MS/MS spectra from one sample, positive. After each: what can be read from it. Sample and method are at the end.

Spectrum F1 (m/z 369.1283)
[119.0503, 4]
[123.0436, 7] (C7H7O2+)
[136.0757, 23] (C8H10NO+)
[137.0758, 3]
[147.0443, 4] (C9H7O2+)
[165.0542, 32] (C9H9O3+)
[166.0571, 5]
[182.0800, 100] (C9H12NO3+)
[183.0836, 7]
[188.0910, 4]
Result: Likely formula C16H20N2O8 ([M+H]+, ion C16H21N2O8+). Estimated probability 0.83. RT = 0.5 min

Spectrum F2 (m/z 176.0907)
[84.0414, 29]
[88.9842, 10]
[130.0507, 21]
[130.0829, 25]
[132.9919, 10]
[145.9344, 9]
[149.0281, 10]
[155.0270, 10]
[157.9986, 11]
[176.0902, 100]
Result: Composition C7H14NO4+; not identified further. RT = 0.5 min

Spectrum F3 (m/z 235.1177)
[110.0726, 37]
[130.0621, 44]
[132.0785, 17]
[146.0593, 47] (C9H8NO+)
[148.0367, 100] (C6H4N4O+•)
[176.0465, 13]
[176.0699, 100] (C10H10NO2+)
[184.0600, 14]
[190.1012, 13]
[218.1052, 15]
Result: Ion formula probably C11H15N4O2+. Estimated probability 0.69. RT = 0.5 min.
Ranked candidates for C11H14N4O2 [M+H]+: Cyclo(his-pro), O=C1C(Cc2cnc[nH]2)N=C(O)C2CCCN12 (0.20); other (0.80)

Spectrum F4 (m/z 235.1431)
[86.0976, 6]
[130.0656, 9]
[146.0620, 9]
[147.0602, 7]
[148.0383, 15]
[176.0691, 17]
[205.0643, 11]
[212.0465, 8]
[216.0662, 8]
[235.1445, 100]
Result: Ion formula probably C13H19N2O2+. RT = 0.5 min

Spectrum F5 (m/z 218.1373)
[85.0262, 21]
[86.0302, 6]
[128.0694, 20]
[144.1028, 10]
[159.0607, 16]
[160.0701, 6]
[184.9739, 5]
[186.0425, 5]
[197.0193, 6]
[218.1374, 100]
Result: Composition C10H20NO4+; not identified further. RT = 0.5 min

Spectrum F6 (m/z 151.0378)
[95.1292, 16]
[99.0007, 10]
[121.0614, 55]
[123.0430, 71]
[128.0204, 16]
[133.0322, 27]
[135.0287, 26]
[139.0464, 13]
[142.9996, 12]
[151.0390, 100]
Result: Likely formula C8H6O3 ([M+H]+, ion C8H7O3+). RT = 0.6 min

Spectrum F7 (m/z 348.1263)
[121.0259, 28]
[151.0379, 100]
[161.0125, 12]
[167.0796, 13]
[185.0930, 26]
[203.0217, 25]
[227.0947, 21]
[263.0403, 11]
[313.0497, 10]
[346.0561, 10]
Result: Ion formula probably C14H22NO9+. This scan alone may not settle the call. RT = 0.6 min

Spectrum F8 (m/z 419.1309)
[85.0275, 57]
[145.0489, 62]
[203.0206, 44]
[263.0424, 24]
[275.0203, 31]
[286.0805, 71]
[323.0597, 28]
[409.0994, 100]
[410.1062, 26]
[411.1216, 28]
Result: Fragments with one fitting formula: 85.0275 C4H5O2+. RT = 0.6 min

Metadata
Organism or sample type: Citrus sinensis
Acquired on: maXis 4G
Preparation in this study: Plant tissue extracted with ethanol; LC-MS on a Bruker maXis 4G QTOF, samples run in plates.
Genotype: rootstock: Sour Orange
Strain: Parson Brown
Health: Sick
Hlb disease rating: 3
Material: Roots
Data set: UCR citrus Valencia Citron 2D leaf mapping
